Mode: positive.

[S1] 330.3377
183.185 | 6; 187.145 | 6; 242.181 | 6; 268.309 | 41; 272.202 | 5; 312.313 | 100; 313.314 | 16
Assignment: Tentative composition C20H44NO2+. Some main peaks are unassigned, so the spectrum may be mixed. Retention time: 1082 s.

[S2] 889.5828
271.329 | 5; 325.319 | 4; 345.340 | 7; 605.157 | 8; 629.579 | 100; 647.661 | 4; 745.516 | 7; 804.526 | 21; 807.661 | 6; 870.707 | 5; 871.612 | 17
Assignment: Tentatively the lipid PI 38:3 (C47H85O13P, [M+H]+). This scan alone may not settle the call. Retention time: 1083 s.

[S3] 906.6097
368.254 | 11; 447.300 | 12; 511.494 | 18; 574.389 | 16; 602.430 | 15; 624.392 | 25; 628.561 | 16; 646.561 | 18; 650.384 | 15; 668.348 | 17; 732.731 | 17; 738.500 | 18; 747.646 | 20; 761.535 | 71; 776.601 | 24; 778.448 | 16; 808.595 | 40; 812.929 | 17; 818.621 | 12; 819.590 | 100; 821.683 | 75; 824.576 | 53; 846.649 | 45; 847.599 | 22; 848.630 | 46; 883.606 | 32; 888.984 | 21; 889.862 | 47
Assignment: Tentative composition C47H89NO13P+. This scan alone may not settle the call. Retention time: 1089 s.

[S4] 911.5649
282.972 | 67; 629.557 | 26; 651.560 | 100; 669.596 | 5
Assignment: Tentative composition C47H85NaO13P+. This scan alone may not settle the call. Retention time: 1090 s.

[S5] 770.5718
184.029 | 100 "C8H9O3P+•"; 645.546 | 14 "C41H73O5+"; 646.531 | 30; 711.433 | 4
Assignment: Tentative composition C43H81NO8P+. Retention time: 1101 s.

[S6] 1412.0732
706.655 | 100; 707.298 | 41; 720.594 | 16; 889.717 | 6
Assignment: Tentative composition C76H153N2O16P2+. This ion alone may not settle the call. Some main peaks are unassigned, so the spectrum may be mixed. Retention time: 1103 s.

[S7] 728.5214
146.982 | 100 "C2H5NaO4P+"; 523.474 | 42 "C33H63O4+"; 543.496 | 6; 544.499 | 16; 545.453 | 40; 668.492 | 6; 669.445 | 15; 728.520 | 5 "precursor"
Assignment: Ion C38H76NNaO8P+, likely [M+Na]+ of C38H76NO8P; structure open. Retention time: 1108 s.

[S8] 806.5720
184.016 | 100 "C7H7NO3P+"; 719.524 | 5; 746.551 | 18 "C44H77NO6P+"; 747.558 | 12 "C44H78NO6P+•"
Assignment: Ion C46H81NO8P+, likely [M+H]+ of C46H80NO8P; structure open. Retention time: 1112 s.

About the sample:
Sample origin: Homo sapiens
Acquired on: LTQ Orbitrap Velos
Time: 48 h
Treatment: viral protein NSP9 plasmid
Material: cells
Strain: HEK293T
Title: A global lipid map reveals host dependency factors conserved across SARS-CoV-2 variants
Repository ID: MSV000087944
